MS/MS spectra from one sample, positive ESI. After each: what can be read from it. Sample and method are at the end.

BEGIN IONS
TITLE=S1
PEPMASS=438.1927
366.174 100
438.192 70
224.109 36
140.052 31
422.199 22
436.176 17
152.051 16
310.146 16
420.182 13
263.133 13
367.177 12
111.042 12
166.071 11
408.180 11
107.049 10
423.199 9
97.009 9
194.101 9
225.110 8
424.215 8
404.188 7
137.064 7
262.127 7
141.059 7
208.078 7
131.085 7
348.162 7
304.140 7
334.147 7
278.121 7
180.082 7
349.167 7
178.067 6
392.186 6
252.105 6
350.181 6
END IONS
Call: Precursor loses H2O to 420.182, CH2O to 408.180. Ranked ion formulas (unconfirmed): C20H33NNaO6S+ (93% of fragment height). Elutes at 2.8 min.

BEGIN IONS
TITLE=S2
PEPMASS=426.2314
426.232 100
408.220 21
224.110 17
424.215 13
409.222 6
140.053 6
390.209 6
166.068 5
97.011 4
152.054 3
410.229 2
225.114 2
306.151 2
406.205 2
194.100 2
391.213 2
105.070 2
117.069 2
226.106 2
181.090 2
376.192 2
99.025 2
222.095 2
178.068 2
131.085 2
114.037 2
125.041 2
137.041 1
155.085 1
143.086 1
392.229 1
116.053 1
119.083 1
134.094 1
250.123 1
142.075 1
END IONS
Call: Precursor loses H2O to 408.220, 2 H2O to 390.209. Ranked ion formulas (unconfirmed): C22H36NO5S+ (83% of fragment height). Assuming C22H36NO5S+: fragments: 408.220 C22H34NO4S+, 390.209 C22H32NO3S+, 376.192 C21H30NO3S+, 306.151 C17H24NO2S+, 226.106 C11H16NO4+, 224.110 C12H18NOS+, 222.095 C12H16NOS+, 194.100 C11H16NS+, 181.090 C7H17O3S+, 178.068 C10H12NS+, 155.085 C12H11+, 143.086 C11H11+, 140.053 C7H10NS+, 137.041 C8H9S+, 131.085 C10H11+, 117.069 C9H9+, 116.053 C5H10NS+, 114.037 C5H8NS+, 105.070 C8H9+, 99.025 C5H7S+, 97.011 C5H5S+. Elutes at 2.7 min.

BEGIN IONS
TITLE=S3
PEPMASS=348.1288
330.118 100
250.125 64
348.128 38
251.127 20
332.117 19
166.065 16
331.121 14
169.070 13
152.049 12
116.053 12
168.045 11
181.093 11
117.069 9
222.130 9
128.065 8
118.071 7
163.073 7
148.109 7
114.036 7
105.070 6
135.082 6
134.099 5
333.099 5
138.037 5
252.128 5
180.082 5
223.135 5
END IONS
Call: Precursor loses H2O to 330.118. Small ions: 105.070 C8H9+. Elutes at 2.6 min.

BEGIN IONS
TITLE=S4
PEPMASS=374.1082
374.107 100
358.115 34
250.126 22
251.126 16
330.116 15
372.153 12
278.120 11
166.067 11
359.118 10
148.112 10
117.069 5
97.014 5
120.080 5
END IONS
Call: Small ions: 148.112 C10H14N+, 120.080 C8H10N+, 117.069 C9H9+. Commonly read as 120.080 (phenylalanine immonium), though other structures fit. Elutes at 2.6 min.

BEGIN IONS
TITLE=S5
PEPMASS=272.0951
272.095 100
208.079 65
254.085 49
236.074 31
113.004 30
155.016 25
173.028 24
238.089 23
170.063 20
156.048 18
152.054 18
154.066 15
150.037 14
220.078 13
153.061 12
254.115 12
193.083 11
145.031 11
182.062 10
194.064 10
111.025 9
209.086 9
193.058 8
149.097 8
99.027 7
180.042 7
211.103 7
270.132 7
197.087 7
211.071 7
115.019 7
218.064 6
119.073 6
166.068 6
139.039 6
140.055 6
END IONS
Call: Likely formula C12H17NO4S ([M+H]+, ion C12H18NO4S+). Elutes at 2.6 min.
Candidates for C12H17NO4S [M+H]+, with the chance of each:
Nc1cc(CCCC(=O)O)sc1CCCC(=O)O: 45%
CC(=Cc1csc(C)n1)C(O)CC(O)CC(=O)O: 4%
other: 51%
Fragment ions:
99.027: C5H7S+
111.025: C6H7S+
113.004: C5H5OS+
139.039: C7H7O3+
145.031: C6H9O2S+
149.097: C10H13O+
150.037: C8H8NS+
155.016: C7H7O2S+
156.048: C7H10NOS+
170.063: C8H12NOS+
173.028: C7H9O3S+ (loss of C5H9NO)
180.042: C9H8O4+•
194.064: C10H12NOS+ (loss of C2H6O3)
197.087: C10H15NOS+•
208.079: C11H14NOS+ (loss of CH2O2 + H2O)
209.086: C11H15NOS+•
211.103: C11H17NOS+•
218.064: C12H12NOS+ (loss of 3 H2O)
236.074: C12H14NO2S+ (loss of 2 H2O)
254.085: C12H16NO3S+ (loss of H2O)
272.095: C12H18NO4S+ precursor

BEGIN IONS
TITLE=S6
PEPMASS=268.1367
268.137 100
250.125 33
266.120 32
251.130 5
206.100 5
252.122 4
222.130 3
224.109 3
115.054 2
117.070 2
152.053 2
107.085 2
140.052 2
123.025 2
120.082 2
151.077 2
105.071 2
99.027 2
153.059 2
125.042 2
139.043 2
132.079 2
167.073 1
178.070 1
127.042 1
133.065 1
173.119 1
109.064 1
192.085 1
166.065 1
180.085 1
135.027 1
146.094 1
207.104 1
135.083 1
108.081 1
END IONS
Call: Likely formula C14H21NO2S ([M+H]+, ion C14H22NO2S+). Elutes at 1.8 min.

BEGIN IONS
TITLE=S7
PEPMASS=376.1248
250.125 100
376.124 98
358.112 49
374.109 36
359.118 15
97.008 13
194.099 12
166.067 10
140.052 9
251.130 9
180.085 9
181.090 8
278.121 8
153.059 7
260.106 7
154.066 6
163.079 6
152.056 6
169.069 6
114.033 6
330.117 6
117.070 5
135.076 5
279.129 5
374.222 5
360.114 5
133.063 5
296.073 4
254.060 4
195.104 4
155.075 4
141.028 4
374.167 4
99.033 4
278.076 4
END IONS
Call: Precursor loses H2O to 358.112. Small ions: 117.070 C9H9+. Elutes at 2.6 min.

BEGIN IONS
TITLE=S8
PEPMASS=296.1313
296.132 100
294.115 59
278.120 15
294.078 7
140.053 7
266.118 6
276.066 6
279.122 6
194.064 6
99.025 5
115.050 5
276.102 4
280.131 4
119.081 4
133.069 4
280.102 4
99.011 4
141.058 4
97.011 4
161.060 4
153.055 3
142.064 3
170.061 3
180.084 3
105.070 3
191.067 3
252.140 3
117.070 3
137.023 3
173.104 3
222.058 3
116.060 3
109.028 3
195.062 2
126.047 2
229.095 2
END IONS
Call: Precursor loses H2O to 278.120. Ranked ion formulas (unconfirmed): C15H22NO3S+ (56% of fragment height). Top candidate: [M+H]+ of C15H21NO3S. Assuming C15H22NO3S+: main product ions: 280.102 C14H18NO3S+, 278.120 C15H20NO2S+, 222.058 C11H12NO2S+, 194.064 C10H12NOS+, 180.084 C10H14NS+, 161.060 C10H9O2+, 140.053 C7H10NS+, 137.023 C7H5O3+, 133.069 C6H13OS+, 117.070 C9H9+, 109.028 C6H5O2+, 105.070 C8H9+, 97.011 C5H5S+. Elutes at 2.7 min.

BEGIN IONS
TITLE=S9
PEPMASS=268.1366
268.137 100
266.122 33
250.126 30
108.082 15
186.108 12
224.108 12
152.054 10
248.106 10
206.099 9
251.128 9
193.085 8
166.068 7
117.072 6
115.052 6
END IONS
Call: Likely formula C14H21NO2S ([M+H]+, ion C14H22NO2S+). Elutes at 2.6 min.

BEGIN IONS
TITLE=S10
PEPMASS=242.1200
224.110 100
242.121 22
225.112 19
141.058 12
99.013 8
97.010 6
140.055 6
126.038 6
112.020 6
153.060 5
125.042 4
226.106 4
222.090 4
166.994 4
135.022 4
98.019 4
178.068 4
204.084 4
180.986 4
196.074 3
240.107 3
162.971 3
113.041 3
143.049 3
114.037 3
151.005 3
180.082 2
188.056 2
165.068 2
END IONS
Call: Likely formula C12H19NO2S ([M+H]+, ion C12H20NO2S+). Elutes at 1.5 min.
Fragment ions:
97.010: C5H5S+
125.042: C7H9S+
126.038: C6H8NS+
224.110: C12H18NOS+ (loss of H2O)
242.121: C12H20NO2S+ precursor

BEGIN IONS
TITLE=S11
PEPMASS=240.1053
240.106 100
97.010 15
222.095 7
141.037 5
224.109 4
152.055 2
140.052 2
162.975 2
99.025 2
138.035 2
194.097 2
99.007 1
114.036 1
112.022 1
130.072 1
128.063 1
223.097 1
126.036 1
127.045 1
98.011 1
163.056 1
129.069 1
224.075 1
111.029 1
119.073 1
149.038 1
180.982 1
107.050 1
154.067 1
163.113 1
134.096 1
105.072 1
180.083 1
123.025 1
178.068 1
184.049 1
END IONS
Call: Likely formula C12H17NO2S ([M+H]+, ion C12H18NO2S+). Elutes at 2.1 min.
Fragment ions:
97.010: C5H5S+
99.025: C5H7S+
107.050: C7H7O+
112.022: C5H6NS+
114.036: C5H8NS+
123.025: C7H7S+
129.069: C10H9+
134.096: C9H12N+
140.052: C7H10NS+
141.037: C7H9OS+ (loss of C5H9NO)
163.113: C11H15O+ (loss of CH3NOS)
178.068: C10H12NS+ (loss of C2H6O2)
180.083: C10H14NS+ (loss of C2H4O2)
222.095: C12H16NOS+ (loss of H2O)
224.075: C11H14NO2S+ (loss of CH4)
240.106: C12H18NO2S+ precursor

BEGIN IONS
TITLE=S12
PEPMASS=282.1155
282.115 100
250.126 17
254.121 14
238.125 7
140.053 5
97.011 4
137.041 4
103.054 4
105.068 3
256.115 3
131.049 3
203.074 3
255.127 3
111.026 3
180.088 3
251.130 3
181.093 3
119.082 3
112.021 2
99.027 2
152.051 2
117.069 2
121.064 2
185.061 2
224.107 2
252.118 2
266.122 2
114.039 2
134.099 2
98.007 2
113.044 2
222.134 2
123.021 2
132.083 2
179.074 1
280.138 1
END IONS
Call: Precursor loses CO to 254.121, CO2 to 238.125. Ranked ion formulas (unconfirmed): C14H20NO3S+ (75% of fragment height). Top candidate: [M+H]+ of C14H19NO3S. Assuming C14H20NO3S+: fragment formulas: 254.121 C13H20NO2S+, 238.125 C13H20NOS+, 203.074 C9H15O3S+, 179.074 C7H15O3S+, 140.053 C7H10NS+, 137.041 C8H9S+, 134.099 C6H16NS+, 132.083 C6H14NS+, 131.049 C9H7O+, 121.064 C8H9O+, 112.021 C5H6NS+, 111.026 C6H7S+, 103.054 C8H7+, 99.027 C5H7S+, 97.011 C5H5S+. Elutes at 2.6 min.

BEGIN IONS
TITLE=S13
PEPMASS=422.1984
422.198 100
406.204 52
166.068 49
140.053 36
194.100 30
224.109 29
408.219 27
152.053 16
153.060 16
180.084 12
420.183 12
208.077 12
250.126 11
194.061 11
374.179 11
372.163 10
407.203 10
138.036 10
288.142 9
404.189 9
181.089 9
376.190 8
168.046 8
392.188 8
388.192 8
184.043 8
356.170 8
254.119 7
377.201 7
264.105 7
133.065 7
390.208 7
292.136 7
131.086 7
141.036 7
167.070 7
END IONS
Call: Precursor loses H2O to 404.189, CH2O to 392.188, CH2O2 to 376.190. Small ions: 131.086 C10H11+. Ranked ion formulas (unconfirmed): C22H32NO5S+ (90% of fragment height). Elutes at 2.8 min.

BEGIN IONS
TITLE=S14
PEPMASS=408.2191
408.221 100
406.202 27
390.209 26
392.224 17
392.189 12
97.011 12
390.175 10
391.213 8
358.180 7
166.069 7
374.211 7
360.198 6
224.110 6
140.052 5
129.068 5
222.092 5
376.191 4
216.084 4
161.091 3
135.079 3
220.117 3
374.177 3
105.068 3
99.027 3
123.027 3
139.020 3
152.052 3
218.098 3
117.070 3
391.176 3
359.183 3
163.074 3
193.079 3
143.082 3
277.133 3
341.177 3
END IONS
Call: Precursor loses H2O to 390.209, CH4O to 376.191. Small ions: 161.091 C6H13N2O3+, 117.070 C9H9+. Elutes at 2.7 min.

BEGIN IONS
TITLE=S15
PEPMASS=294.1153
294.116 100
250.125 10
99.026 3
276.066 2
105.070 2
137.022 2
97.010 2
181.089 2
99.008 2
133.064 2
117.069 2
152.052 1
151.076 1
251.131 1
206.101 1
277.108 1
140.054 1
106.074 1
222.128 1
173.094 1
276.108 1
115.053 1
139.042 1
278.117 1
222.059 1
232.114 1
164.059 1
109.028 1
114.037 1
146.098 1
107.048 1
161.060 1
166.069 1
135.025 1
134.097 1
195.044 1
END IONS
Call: Precursor loses CO2 to 250.125. Small ions: 151.076 C9H11O2+, 134.097 C9H12N+, 117.069 C9H9+, 115.053 C9H7+, 105.070 C8H9+, 99.008 C4H3O3+. Ranked ion formulas (unconfirmed): C15H20NO3S+ (62% of fragment height). Elutes at 2.7 min.

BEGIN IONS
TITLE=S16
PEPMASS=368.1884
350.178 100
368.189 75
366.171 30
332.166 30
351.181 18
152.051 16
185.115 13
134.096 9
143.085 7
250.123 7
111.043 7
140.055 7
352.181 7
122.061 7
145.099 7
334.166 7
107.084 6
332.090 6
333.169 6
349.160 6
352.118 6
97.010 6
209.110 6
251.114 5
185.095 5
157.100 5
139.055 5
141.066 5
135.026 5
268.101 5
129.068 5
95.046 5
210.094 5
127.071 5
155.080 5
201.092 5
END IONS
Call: Precursor loses H2O to 350.178, 2 H2O to 332.166. Small ions: 141.066 C6H9N2O2+, 122.061 C7H8NO+. Elutes at 2.8 min.

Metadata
Organism: Cyanobacteria
MS platform: maXis
Study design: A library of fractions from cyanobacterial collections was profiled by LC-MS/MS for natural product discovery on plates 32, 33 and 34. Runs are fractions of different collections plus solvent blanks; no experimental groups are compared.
Data set: Cyanobacteria Plate 32 33 34
Accession: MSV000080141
